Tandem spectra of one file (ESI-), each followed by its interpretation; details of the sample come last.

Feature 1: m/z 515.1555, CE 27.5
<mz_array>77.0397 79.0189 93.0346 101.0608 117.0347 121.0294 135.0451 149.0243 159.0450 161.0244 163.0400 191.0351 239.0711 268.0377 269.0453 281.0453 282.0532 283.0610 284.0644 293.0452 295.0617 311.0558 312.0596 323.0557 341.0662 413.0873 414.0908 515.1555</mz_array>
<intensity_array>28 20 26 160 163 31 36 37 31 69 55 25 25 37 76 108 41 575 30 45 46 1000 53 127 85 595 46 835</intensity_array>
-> Ion C26H27O11-, likely [M-H]- of C26H28O11; structure open.
Structure candidates for C26H28O11 [M-H]-, most likely first: Vitexin 2''-O-(2'''-methylbutyryl), CCC(C)C(=O)OC1C(c2c(O)cc(O)c3c(=O)cc(-c4ccc(O)cc4)oc23)OC(CO)C(O)C1O: 0.14; CCC(C)C(=O)OC1C(O)C(CO)OC(c2c(O)cc(O)c3c(=O)cc(-c4ccc(O)cc4)oc23)C1O (in silico): 0.03; none of these: 0.83
Peak assignments: 101.0608 C5H9O2-; 117.0347 C8H5O-; 161.0244 C9H5O3-; 163.0400 C9H7O3-; 269.0453 C15H9O5-; 281.0453 C16H9O5-; 283.0610 C16H11O5-; 295.0617 C17H11O5-; 311.0558 C17H11O6-; 515.1555 C26H27O11- (precursor)

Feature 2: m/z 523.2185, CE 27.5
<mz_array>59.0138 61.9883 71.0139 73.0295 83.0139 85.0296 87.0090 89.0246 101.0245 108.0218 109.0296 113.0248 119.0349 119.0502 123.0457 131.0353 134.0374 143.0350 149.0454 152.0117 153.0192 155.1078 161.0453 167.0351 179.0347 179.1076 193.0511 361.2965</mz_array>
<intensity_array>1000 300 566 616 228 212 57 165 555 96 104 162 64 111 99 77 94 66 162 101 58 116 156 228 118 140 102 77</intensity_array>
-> Best ion formula, uncertain: C26H35O11-.
Peak assignments: 59.0138 C2H3O2-; 71.0139 C3H3O2-; 73.0295 C3H5O2-; 83.0139 C4H3O2-; 85.0296 C4H5O2-; 87.0090 C3H3O3-; 89.0246 C3H5O3-; 101.0245 C4H5O3-; 109.0296 C6H5O2-; 113.0248 C5H5O3-; 119.0349 C4H7O4-; 119.0502 C8H7O-; 123.0457 C7H7O2-; 131.0353 C5H7O4-; 143.0350 C6H7O4-; 149.0454 C5H9O5-; 152.0117 C7H4O4-•; 153.0192 C7H5O4-; 155.1078 C9H15O2-; 161.0453 C6H9O5-; 167.0351 C8H7O4-; 179.0347 C9H7O4-; 179.1076 C11H15O2-; 193.0511 C10H9O4-

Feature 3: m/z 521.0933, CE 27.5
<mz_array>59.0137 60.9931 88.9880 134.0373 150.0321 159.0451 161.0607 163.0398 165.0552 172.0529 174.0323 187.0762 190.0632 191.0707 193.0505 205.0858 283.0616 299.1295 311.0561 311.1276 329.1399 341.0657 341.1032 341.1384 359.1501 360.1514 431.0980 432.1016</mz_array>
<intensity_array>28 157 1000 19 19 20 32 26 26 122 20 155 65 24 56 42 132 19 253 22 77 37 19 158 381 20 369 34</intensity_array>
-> Best ion formula, uncertain: C23H21O14-.
Peak assignments: 60.9931 CHO3-; 88.9880 C2HO4-; 172.0529 C11H8O2-•; 187.0762 C12H11O2-; 193.0505 C10H9O4-; 283.0616 C16H11O5-; 311.0561 C17H11O6-; 431.0980 C21H19O10- loss of C2H2O4

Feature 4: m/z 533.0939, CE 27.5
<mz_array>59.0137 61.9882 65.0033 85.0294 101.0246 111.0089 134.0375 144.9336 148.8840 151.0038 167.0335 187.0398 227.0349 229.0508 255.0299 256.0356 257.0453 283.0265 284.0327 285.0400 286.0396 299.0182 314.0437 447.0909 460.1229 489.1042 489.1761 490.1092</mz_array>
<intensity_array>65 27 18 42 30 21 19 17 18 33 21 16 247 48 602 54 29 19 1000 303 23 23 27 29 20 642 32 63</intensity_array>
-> [M-H]- of C24H22O14; a weak lead is UNII-Y21Y84KXUM, O=C(O)CC(=O)OCC1OC(Oc2c(-c3ccc(O)cc3)oc3cc(O)cc(O)c3c2=O)C(O)C(O)C1O or something close to it. Class: Flavonoids.
Structure candidates for C24H22O14 [M-H]-, most likely first: UNII-Y21Y84KXUM, O=C(O)CC(=O)OCC1OC(Oc2c(-c3ccc(O)cc3)oc3cc(O)cc(O)c3c2=O)C(O)C(O)C1O: 0.35; O=C(O)CC(=O)OC1C(CO)OC(Oc2c(-c3ccc(O)cc3)oc3cc(O)cc(O)c3c2=O)C(O)C1O: 0.08; O=C(O)CC(=O)OC1C(O)C(CO)OC(Oc2c(-c3ccc(O)cc3)oc3cc(O)cc(O)c3c2=O)C1O: 0.07; none of these: 0.50
Peak assignments: 59.0137 C2H3O2-; 85.0294 C4H5O2-; 227.0349 C13H7O4-; 229.0508 C13H9O4-; 284.0327 C15H8O6-•; 489.1042 C23H21O12- loss of CO2

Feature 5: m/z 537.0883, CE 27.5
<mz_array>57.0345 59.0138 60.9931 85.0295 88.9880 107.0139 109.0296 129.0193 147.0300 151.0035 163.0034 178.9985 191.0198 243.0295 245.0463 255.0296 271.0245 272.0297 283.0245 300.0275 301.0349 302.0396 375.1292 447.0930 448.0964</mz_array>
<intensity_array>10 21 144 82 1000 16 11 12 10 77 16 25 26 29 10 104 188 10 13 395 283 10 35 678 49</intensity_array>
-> Best ion formula, uncertain: C23H21O15-. Class: Flavonoids.
Peak assignments: 60.9931 CHO3-; 85.0295 C4H5O2-; 88.9880 C2HO4-; 300.0275 C15H8O7-•; 447.0930 C21H19O11- loss of C2H2O4

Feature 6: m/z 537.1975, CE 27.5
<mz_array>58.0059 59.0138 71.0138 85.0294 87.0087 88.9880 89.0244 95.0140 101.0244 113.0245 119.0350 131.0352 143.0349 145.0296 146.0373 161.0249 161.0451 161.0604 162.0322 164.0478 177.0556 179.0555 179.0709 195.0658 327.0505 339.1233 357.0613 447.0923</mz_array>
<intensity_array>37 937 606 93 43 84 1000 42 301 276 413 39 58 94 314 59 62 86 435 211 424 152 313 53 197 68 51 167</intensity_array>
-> [M-H]- of C26H34O12; a weak lead is COc1cc(C(O)C(COC2OC(CO)C(O)C(O)C2O)Oc2ccc(C=CCO)cc2OC)ccc1O or something close to it.
Peak assignments: 59.0138 C2H3O2-; 71.0138 C3H3O2-; 85.0294 C4H5O2-; 87.0087 C3H3O3-; 88.9880 C2HO4-; 89.0244 C3H5O3-; 95.0140 C5H3O2-; 101.0244 C4H5O3-; 113.0245 C5H5O3-; 119.0350 C4H7O4-; 143.0349 C6H7O4-; 145.0296 C9H5O2-; 146.0373 C9H6O2-•; 161.0249 C9H5O3-; 161.0451 C6H9O5-; 161.0604 C10H9O2-; 162.0322 C9H6O3-•; 164.0478 C9H8O3-•; 177.0556 C10H9O3-; 179.0709 C10H11O3-; 195.0658 C10H11O4-

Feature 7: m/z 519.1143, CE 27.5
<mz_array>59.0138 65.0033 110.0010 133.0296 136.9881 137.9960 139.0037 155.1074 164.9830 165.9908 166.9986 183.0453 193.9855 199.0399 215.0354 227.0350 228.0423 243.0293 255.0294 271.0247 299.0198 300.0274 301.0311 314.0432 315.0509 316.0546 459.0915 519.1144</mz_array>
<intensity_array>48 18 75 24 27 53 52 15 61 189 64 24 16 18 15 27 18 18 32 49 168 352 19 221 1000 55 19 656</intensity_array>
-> [M-H]- of C24H24O13; a weak lead is COc1cc(-c2oc3cc(O)cc(O)c3c(=O)c2OC2OC(CO)C(O)C(OC(C)=O)C2O)ccc1O or something close to it. Class: Flavonoids.
Peak assignments: 59.0138 C2H3O2-; 300.0274 C15H8O7-•; 314.0432 C16H10O7-•; 315.0509 C16H11O7-; 519.1144 C24H23O13- (precursor)

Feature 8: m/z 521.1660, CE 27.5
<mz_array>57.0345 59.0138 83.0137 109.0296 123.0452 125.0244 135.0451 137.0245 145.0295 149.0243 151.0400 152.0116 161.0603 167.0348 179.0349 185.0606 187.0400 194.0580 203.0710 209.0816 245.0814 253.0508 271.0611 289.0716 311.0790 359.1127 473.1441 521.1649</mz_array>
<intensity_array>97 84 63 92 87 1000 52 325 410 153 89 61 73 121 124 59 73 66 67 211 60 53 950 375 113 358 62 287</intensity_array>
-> Best ion formula, uncertain: C25H29O12-.
Peak assignments: 57.0345 C3H5O-; 59.0138 C2H3O2-; 83.0137 C4H3O2-; 109.0296 C6H5O2-; 123.0452 C7H7O2-; 125.0244 C6H5O3-; 135.0451 C8H7O2-; 137.0245 C7H5O3-; 145.0295 C9H5O2-; 149.0243 C8H5O3-; 151.0400 C8H7O3-; 161.0603 C10H9O2-; 167.0348 C8H7O4-; 179.0349 C9H7O4-; 185.0606 C12H9O2-; 187.0400 C11H7O3-; 203.0710 C12H11O3-; 209.0816 C11H13O4-; 253.0508 C15H9O4-; 271.0611 C15H11O5-; 289.0716 C15H13O6-; 311.0790 C14H15O8-; 521.1649 C25H29O12- (precursor)

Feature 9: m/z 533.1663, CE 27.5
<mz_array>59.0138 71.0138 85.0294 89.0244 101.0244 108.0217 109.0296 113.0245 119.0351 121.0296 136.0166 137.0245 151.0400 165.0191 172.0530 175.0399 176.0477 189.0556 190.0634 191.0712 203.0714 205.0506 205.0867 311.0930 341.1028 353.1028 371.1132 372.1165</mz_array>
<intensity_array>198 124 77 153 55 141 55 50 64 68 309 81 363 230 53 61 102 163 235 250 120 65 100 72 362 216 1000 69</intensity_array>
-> The ion is C26H29O12-. Class: Lignan glycosides.
Peak assignments: 59.0138 C2H3O2-; 71.0138 C3H3O2-; 85.0294 C4H5O2-; 89.0244 C3H5O3-; 101.0244 C4H5O3-; 108.0217 C6H4O2-•; 109.0296 C6H5O2-; 113.0245 C5H5O3-; 119.0351 C4H7O4-; 121.0296 C7H5O2-; 136.0166 C7H4O3-•; 137.0245 C7H5O3-; 151.0400 C8H7O3-; 165.0191 C8H5O4-; 175.0399 C10H7O3-; 176.0477 C10H8O3-•; 189.0556 C11H9O3-; 190.0634 C11H10O3-•; 191.0712 C11H11O3-; 203.0714 C12H11O3-; 205.0506 C11H9O4-; 205.0867 C12H13O3-; 311.0930 C18H15O5-; 341.1028 C19H17O6- loss of C7H12O6; 353.1028 C20H17O6- loss of C6H12O6

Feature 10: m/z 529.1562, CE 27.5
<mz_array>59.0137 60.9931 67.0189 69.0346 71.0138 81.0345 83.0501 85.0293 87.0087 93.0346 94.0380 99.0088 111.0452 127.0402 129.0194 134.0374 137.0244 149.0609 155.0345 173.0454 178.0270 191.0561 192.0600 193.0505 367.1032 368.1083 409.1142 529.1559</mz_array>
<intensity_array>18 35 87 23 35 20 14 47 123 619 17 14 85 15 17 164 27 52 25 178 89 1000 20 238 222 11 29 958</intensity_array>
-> [M-H]- of C23H30O14; a weak lead is COc1cc(C=CC(=O)OC2CC(O)(C(=O)O)CC(O)C2O)ccc1OC1OC(CO)C(O)C(O)C1O or something close to it.
Structure candidates for C23H30O14 [M-H]-, most likely first: COc1cc(C=CC(=O)OC2CC(O)(C(=O)O)CC(O)C2O)ccc1OC1OC(CO)C(O)C(O)C1O: 0.19; none of these: 0.81
Peak assignments: 67.0189 C4H3O-; 85.0293 C4H5O2-; 87.0087 C3H3O3-; 93.0346 C6H5O-; 111.0452 C6H7O2-; 134.0374 C8H6O2-•; 149.0609 C9H9O2-; 173.0454 C7H9O5-; 191.0561 C7H11O6-; 193.0505 C10H9O4-; 367.1032 C17H19O9- loss of C6H10O5; 529.1559 C23H29O14- (precursor)

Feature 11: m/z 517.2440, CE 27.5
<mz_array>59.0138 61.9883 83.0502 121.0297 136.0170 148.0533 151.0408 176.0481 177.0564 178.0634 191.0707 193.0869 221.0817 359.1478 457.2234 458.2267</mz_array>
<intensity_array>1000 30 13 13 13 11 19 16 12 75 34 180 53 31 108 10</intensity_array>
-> Best ion formula, uncertain: C28H37O9-.
Peak assignments: 59.0138 C2H3O2-; 193.0869 C11H13O3-; 221.0817 C12H13O4-; 457.2234 C26H33O7- loss of C2H4O2

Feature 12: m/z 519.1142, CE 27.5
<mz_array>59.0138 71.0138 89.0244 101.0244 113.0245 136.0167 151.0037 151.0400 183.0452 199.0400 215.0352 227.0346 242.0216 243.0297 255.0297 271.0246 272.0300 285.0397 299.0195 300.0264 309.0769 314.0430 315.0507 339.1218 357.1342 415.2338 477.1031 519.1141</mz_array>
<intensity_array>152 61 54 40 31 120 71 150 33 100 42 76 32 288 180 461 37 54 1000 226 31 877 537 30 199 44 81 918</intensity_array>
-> [M-H]- of C24H24O13; a weak lead is isorhamnetin 3-(6''-acetylgalactoside), COc1cc(-c2oc3cc(O)cc(O)c3c(=O)c2OC2OC(COC(C)=O)C(O)C(O)C2O)ccc1O or something close to it. Class: Flavonoids.
Structure candidates for C24H24O13 [M-H]-, most likely first: isorhamnetin 3-(6''-acetylgalactoside), COc1cc(-c2oc3cc(O)cc(O)c3c(=O)c2OC2OC(COC(C)=O)C(O)C(O)C2O)ccc1O: 0.20; none of these: 0.80
Peak assignments: 59.0138 C2H3O2-; 71.0138 C3H3O2-; 89.0244 C3H5O3-; 101.0244 C4H5O3-; 136.0167 C7H4O3-•; 151.0400 C8H7O3-; 199.0400 C12H7O3-; 215.0352 C12H7O4-; 227.0346 C13H7O4-; 243.0297 C13H7O5-; 314.0430 C16H10O7-•; 357.1342 C20H21O6- loss of C4H2O7; 519.1141 C24H23O13- (precursor)

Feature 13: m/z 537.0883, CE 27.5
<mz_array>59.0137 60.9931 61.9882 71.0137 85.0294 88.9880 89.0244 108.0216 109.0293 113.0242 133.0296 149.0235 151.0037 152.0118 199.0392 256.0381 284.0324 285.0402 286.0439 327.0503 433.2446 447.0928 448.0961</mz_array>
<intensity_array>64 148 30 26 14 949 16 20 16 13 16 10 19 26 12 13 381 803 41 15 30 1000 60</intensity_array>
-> Best ion formula, uncertain: C23H21O15-.
Peak assignments: 59.0137 C2H3O2-; 60.9931 CHO3-; 88.9880 C2HO4-; 284.0324 C15H8O6-•; 285.0402 C15H9O6-; 447.0928 C21H19O11- loss of C2H2O4

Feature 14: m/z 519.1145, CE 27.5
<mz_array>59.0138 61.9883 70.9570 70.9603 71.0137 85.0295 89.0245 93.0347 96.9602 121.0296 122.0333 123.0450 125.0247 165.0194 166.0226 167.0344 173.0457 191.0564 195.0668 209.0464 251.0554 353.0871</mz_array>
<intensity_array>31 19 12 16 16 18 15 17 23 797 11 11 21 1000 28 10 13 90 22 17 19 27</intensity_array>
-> Ion C24H23O13-, likely [M-H]- of C24H24O13; structure open.
Peak assignments: 121.0296 C7H5O2-; 165.0194 C8H5O4-; 191.0564 C7H11O6-

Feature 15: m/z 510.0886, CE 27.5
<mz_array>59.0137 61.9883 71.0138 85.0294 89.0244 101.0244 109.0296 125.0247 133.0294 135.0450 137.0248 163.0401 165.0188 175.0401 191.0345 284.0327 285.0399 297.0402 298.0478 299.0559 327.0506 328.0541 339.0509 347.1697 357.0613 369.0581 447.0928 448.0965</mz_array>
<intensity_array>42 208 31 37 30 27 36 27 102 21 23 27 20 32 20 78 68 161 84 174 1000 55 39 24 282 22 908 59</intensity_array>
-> Best ion formula, uncertain: C21H20NO14-.

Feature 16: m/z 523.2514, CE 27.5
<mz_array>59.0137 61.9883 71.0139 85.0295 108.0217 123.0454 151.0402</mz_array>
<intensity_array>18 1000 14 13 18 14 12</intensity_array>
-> Candidate ion formulas, none certain: C22H39N2O12- (100% of fragment height).

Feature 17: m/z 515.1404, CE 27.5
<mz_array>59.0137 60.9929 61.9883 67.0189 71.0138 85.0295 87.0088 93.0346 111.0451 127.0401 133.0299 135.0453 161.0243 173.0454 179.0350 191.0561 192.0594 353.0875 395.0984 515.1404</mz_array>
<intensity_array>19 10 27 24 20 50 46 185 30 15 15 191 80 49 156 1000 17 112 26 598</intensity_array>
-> [M-H]- of C22H28O14; a weak lead is O=C(C=Cc1ccc(OC2OC(CO)C(O)C(O)C2O)c(O)c1)OC1CC(O)(C(=O)O)CC(O)C1O or something close to it.
Structure candidates for C22H28O14 [M-H]-, most likely first: O=C(C=Cc1ccc(OC2OC(CO)C(O)C(O)C2O)c(O)c1)OC1CC(O)(C(=O)O)CC(O)C1O: 0.34; 4-O-(4-O-glucopyranosylcaffeoyl)quinic acid, O=C(C=Cc1ccc(OC2OC(CO)C(O)C(O)C2O)c(O)c1)OC1C(O)CC(O)(C(=O)O)CC1O: 0.04; none of these: 0.62
Peak assignments: 85.0295 C4H5O2-; 87.0088 C3H3O3-; 93.0346 C6H5O-; 135.0453 C8H7O2-; 161.0243 C9H5O3-; 173.0454 C7H9O5-; 179.0350 C9H7O4-; 191.0561 C7H11O6-; 353.0875 C16H17O9- loss of C6H10O5; 515.1404 C22H27O14- (precursor)

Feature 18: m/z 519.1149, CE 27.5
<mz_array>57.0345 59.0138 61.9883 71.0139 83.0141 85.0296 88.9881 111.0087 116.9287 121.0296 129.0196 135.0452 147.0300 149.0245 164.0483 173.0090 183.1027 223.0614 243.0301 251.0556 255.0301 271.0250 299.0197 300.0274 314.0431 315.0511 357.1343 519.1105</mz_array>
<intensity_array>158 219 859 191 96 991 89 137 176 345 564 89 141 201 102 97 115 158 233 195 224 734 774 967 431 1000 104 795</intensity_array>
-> Low-mass fragments fit 129.0196 C5H5O4-, 111.0087 C5H3O3-, 85.0296 C4H5O2-, 83.0141 C4H3O2-, 71.0139 C3H3O2-, 59.0138 C2H3O2-, 57.0345 C3H5O-.

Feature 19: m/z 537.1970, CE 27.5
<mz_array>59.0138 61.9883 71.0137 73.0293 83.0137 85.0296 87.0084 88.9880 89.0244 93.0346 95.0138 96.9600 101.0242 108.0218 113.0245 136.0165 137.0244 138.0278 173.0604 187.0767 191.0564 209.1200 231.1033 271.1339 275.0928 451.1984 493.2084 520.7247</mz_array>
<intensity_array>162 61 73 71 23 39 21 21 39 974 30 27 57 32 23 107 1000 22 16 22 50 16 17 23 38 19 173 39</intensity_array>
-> Precursor loses CO2 to 493.2084. Candidate ion formulas, none certain: C26H33O12- (90% of fragment height). The first would be C26H34O12 as [M-H]-. If C26H33O12-: fragments: 493.2084 C25H33O10-, 191.0564 C7H11O6-, 137.0244 C7H5O3-, 101.0242 C4H5O3-, 93.0346 C6H5O-, 73.0293 C3H5O2-, 71.0137 C3H3O2-, 59.0138 C2H3O2-.

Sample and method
Organism listed for the study: Zanthoxylum armatum
Acquired on: Q Exactive
Dataset: Reference metabolome of Zanthoxylum armatum, several tissues, redundant spectra removed
